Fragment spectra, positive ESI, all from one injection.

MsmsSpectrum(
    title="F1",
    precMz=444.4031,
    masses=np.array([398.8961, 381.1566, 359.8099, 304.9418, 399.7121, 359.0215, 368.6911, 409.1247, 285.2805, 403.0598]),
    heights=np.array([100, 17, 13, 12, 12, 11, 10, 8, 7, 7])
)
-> Best ion formula, uncertain: C26H54NO4+. Much of the strong signal is not assigned to this ion. Retention 2.1 min.

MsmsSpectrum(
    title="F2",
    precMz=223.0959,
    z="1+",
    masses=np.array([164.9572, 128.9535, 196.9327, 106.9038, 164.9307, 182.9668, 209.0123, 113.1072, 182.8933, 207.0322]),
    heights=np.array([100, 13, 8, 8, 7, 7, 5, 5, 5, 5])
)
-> Best ion formula, uncertain: C12H15O4+. This ion alone may not settle the call. Much of the strong signal is not assigned to this ion. Retention 2.1 min.

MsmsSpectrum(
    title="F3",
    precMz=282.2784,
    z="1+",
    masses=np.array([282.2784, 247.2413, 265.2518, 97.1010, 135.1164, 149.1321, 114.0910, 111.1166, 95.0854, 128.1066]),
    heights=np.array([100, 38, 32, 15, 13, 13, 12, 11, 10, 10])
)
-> A weak lead: FA 18:1 amide, C18H35NO, [M+H]+. Retention 2.2 min.
Annotated peaks: m/z 282.2784 precursor | m/z 265.2518 C18H33O+ | m/z 247.2413 C18H31+ | m/z 149.1321 C11H17+ | m/z 135.1164 C10H15+ | m/z 128.1066 C7H14NO+ | m/z 114.0910 C6H12NO+ | m/z 111.1166 C8H15+ | m/z 97.1010 C7H13+ | m/z 95.0854 C7H11+

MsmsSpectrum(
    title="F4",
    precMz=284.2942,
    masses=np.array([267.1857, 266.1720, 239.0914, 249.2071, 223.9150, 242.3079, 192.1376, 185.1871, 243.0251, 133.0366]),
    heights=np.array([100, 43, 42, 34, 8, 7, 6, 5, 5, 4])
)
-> Best ion formula, uncertain: C18H38NO+. Retention 2.3 min.

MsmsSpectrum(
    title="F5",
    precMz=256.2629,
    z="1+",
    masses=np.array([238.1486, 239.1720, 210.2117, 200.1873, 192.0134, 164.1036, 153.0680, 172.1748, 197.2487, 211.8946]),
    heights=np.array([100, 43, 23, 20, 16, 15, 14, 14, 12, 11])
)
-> Best ion formula, uncertain: C16H34NO+. This scan alone may not settle the call. Retention 2.3 min.

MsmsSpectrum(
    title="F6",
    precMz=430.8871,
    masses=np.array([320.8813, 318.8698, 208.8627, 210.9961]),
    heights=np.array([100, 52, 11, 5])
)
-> Reads as inorganic or metal-containing ion. Retention 2.3 min.

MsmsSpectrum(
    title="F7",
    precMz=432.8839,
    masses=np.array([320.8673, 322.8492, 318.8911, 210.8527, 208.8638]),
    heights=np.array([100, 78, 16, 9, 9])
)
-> Reads as inorganic or metal-containing ion. Retention 2.3 min.

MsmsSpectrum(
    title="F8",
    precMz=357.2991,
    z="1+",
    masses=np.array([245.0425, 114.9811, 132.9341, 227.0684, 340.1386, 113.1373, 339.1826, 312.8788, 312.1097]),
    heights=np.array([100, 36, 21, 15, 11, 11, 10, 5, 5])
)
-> Composition C21H41O4+; not identified further. This scan alone may not settle the call. Much of the strong signal is not assigned to this ion. Retention 2.4 min.

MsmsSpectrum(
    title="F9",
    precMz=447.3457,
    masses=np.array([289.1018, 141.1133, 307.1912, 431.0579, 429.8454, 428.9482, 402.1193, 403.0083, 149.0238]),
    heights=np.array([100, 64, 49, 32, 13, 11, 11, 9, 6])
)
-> Best ion formula, uncertain: C28H47O4+. This scan alone may not settle the call. Much of the strong signal is not assigned to this ion. Retention 2.4 min.

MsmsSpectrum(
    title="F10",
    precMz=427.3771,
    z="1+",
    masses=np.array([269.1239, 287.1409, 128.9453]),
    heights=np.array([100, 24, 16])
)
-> Best ion formula, uncertain: C26H51O4+. This scan alone may not settle the call. Much of the strong signal is not assigned to this ion. Retention 2.4 min.

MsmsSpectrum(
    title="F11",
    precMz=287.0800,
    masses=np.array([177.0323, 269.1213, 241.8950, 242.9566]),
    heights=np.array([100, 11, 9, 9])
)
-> Ranked ion formulas (unconfirmed): C18H11N2O2+ (score 0.15, explains 30%). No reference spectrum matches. Retention 2.5 min.

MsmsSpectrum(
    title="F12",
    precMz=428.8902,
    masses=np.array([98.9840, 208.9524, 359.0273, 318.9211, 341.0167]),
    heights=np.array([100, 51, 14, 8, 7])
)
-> Likely Tris(1,3-dichloro-2-propyl) phosphate, O=P(OC(CCl)CCl)(OC(CCl)CCl)OC(CCl)CCl or a close isomer (C9H15Cl6O4P, [M+H]+). Retention 2.5 min.
Annotated peaks: m/z 208.9524 C3H8Cl2O4P+
Chance of each structure for C9H15Cl6O4P [M+H]+: 0.40 Tris(1,3-dichloro-2-propyl) phosphate, O=P(OC(CCl)CCl)(OC(CCl)CCl)OC(CCl)CCl | 0.60 other

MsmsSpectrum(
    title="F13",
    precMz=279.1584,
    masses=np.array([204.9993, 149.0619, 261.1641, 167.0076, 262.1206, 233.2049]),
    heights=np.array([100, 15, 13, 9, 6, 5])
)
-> Best ion formula, uncertain: C16H23O4+. This scan alone may not settle the call. Much of the strong signal is not assigned to this ion. Retention 2.5 min.

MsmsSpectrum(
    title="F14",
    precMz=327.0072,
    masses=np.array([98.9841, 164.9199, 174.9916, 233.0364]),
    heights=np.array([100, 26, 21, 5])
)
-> Best ion formula, uncertain: C9H19Cl3O4P+. Retention 2.6 min.
Chance of each structure for C9H18Cl3O4P [M+H]+: 0.20 Tris(1-chloro-2-propyl)phosphate, CC(CCl)OP(=O)(OC(C)CCl)OC(C)CCl | 0.80 other

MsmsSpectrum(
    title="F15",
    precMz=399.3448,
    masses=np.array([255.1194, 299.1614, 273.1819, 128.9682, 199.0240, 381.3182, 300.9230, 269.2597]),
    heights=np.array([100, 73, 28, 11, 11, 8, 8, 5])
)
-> Composition C24H47O4+; not identified further. This scan alone may not settle the call. Much of the strong signal is not assigned to this ion. Retention 2.6 min.

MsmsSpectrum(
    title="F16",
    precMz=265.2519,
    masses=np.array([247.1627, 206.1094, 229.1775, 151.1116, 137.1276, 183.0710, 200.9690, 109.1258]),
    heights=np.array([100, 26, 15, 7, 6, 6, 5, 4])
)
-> Composition C18H33O+; not identified further. This scan alone may not settle the call. Much of the strong signal is not assigned to this ion. Retention 2.6 min.

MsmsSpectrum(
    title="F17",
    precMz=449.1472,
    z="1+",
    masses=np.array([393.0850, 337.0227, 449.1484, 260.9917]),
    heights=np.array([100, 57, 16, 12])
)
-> Best ion formula, uncertain: C19H31O8P2+. This scan alone may not settle the call. Retention 2.8 min.
Annotated peaks: m/z 449.1484 precursor | m/z 393.0850 C15H23O8P2+ | m/z 337.0227 C11H15O8P2+ | m/z 260.9917 C5H11O8P2+
Chance of each structure for C19H30O8P2 [M+H]+: 0.32 CC(C)(C)c1ccc(OP2(=O)OCC3(COP(=O)(O)OC3)CO2)c(C(C)(C)C)c1 | 0.68 other

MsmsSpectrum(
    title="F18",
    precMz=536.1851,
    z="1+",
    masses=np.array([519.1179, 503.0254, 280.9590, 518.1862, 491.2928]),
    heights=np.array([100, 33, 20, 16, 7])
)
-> Reads as siloxane background ion. This scan alone may not settle the call. Retention 3.0 min.

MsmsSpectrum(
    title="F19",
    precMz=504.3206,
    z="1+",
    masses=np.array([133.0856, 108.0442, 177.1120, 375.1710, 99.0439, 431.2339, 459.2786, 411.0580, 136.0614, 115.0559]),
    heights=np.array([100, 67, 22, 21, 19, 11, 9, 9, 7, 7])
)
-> Small ions: 136.0614 C5H6N5+, 133.0856 C6H13O3+, 108.0442 C6H6NO+, 99.0439 C5H7O2+. Formula: undetermined. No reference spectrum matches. Retention 3.2 min.

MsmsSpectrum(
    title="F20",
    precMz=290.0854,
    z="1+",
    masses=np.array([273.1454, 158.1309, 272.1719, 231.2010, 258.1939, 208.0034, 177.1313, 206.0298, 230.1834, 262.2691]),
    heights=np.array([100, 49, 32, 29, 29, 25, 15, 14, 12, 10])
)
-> Reads as inorganic or metal-containing ion. This scan alone may not settle the call. Retention 3.3 min.

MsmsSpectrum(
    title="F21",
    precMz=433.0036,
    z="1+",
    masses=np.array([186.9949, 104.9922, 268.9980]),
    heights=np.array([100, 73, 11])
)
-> Likely salt cluster ion: C10H15O10Na6+. Retention 3.4 min.

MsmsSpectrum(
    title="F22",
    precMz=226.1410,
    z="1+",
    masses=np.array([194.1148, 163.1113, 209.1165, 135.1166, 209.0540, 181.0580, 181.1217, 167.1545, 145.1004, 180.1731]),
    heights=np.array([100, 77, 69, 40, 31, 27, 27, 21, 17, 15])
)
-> Mass differences fit CH4O to 194.1148. Formula: undetermined. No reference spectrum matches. Retention 3.5 min.

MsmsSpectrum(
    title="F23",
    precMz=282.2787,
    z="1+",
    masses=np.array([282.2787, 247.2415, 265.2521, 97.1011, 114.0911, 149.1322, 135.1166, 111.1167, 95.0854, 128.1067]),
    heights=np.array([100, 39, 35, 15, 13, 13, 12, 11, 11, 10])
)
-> A weak lead: FA 18:1 amide, C18H35NO, [M+H]+. Retention 3.5 min.
Annotated peaks: m/z 282.2787 precursor | m/z 265.2521 C18H33O+ | m/z 247.2415 C18H31+ | m/z 149.1322 C11H17+ | m/z 135.1166 C10H15+ | m/z 128.1067 C7H14NO+ | m/z 114.0911 C6H12NO+ | m/z 111.1167 C8H15+ | m/z 97.1011 C7H13+ | m/z 95.0854 C7H11+

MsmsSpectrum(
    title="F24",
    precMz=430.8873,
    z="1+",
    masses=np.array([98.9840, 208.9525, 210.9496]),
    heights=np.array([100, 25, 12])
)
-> Reads as inorganic or metal-containing ion. Retention 3.6 min.

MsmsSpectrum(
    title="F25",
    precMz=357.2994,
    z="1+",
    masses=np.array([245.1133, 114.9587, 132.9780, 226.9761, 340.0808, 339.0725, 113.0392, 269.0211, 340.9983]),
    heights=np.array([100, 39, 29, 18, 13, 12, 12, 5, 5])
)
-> Best ion formula, uncertain: C21H41O4+. This scan alone may not settle the call. Much of the strong signal is not assigned to this ion. Retention 3.7 min.

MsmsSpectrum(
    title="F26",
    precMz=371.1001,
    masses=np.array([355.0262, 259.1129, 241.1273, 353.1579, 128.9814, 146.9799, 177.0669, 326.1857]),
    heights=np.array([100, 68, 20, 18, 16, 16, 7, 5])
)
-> Reads as siloxane background ion. This scan alone may not settle the call. Retention 3.8 min.

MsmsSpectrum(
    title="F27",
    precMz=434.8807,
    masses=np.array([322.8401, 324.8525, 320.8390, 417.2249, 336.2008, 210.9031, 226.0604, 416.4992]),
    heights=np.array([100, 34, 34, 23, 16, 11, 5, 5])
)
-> Reads as inorganic or metal-containing ion. Retention 3.8 min.

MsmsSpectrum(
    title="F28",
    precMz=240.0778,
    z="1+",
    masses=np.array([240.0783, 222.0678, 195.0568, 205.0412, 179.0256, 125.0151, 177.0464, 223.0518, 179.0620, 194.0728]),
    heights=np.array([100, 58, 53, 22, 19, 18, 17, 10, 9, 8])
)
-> Likely Hydroxynorketamine, NC1(c2ccccc2Cl)CCCC(O)C1=O (C12H14ClNO2, [M+H]+). Class: Benzene and substituted derivatives. Retention 3.8 min.
Annotated peaks: m/z 240.0783 precursor | m/z 223.0518 C12H12ClO2+ | m/z 222.0678 C12H13ClNO+ | m/z 205.0412 C12H10ClO+ | m/z 195.0568 C11H12ClO+ | m/z 194.0728 C11H13ClN+ | m/z 179.0620 C11H12Cl+ | m/z 179.0256 C10H8ClO+ | m/z 177.0464 C11H10Cl+ | m/z 125.0151 C7H6Cl+ chlorobenzyl
Chance of each structure for C12H14ClNO2 [M+H]+: 0.72 Hydroxynorketamine, NC1(c2ccccc2Cl)CCCC(O)C1=O | 0.05 2-amino-2-(2-chlorophenyl)-5-hydroxycyclohexan-1-one, NC1(c2ccccc2Cl)CCC(O)CC1=O | 0.23 other

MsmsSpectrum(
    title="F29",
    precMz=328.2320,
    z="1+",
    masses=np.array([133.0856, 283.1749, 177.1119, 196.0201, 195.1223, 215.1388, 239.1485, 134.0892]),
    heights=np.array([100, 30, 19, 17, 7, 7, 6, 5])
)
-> Ion C14H34NO7+, likely [M+NH4]+ of C14H30O7; structure open. Class: Organooxygen compounds. Retention 3.9 min.
Annotated peaks: m/z 283.1749 C12H27O7+ | m/z 239.1485 C10H23O6+ | m/z 195.1223 C8H19O5+ | m/z 177.1119 C8H17O4+ | m/z 133.0856 C6H13O3+
Chance of each structure for C14H30O7 [M+NH4]+: 0.32 CCOCCOCCOCCOCCOCCOCCO | 0.68 other

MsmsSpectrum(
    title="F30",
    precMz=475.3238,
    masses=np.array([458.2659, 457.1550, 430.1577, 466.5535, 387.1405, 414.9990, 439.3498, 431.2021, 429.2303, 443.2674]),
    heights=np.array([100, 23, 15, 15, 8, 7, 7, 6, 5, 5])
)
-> Composition C24H44N4NaO4+; not identified further. This ion alone may not settle the call. Retention 3.9 min.

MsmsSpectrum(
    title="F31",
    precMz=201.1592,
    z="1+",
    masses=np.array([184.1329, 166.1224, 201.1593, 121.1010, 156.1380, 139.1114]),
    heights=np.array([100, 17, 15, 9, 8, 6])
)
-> Tentatively decanediamide, NC(=O)CCCCCCCCC(N)=O or a related isomer (C10H20N2O2, [M+H]+). Retention 4.0 min.
Annotated peaks: m/z 201.1593 precursor | m/z 184.1329 C10H18NO2+ | m/z 166.1224 C10H16NO+ | m/z 156.1380 C9H18NO+ | m/z 139.1114 C9H15O+ | m/z 121.1010 C9H13+
Chance of each structure for C10H20N2O2 [M+H]+: 0.37 decanediamide, NC(=O)CCCCCCCCC(N)=O | 0.03 2-methylnonanediamide, CC(CCCCCCC(N)=O)C(N)=O | 0.60 other

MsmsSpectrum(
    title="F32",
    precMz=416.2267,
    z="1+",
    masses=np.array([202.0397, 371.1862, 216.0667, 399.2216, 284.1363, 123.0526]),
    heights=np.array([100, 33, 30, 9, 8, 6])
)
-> Composition C20H34NO8+; not identified further. This scan alone may not settle the call. Retention 4.0 min.

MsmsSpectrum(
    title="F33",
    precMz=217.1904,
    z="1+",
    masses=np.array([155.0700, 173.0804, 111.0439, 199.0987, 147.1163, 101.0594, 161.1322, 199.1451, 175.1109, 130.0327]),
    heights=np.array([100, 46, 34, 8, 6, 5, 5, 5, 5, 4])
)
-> Small ions: 101.0594 C5H9O2+. Formula: undetermined. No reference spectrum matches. Retention 4.0 min.

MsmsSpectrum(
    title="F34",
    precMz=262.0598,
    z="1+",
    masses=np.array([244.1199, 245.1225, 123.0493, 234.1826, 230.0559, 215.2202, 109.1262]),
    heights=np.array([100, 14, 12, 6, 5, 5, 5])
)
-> Composition C12H14ClNNaO2+; not identified further. This ion alone may not settle the call. Much of the strong signal is not assigned to this ion. Retention 4.1 min.

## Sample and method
Organism or sample type: Mus musculus
Instrument: LTQ Orbitrap Velos
Study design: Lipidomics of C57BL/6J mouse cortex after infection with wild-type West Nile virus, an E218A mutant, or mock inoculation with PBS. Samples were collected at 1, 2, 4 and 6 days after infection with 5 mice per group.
Extract: MPLEx chloroform/methanol, lipid phase
Treatment: wild-type West Nile virus
Material: brain cortex
Method: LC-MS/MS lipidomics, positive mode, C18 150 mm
Time: 2 days
Strain: C57BL/6J
Title: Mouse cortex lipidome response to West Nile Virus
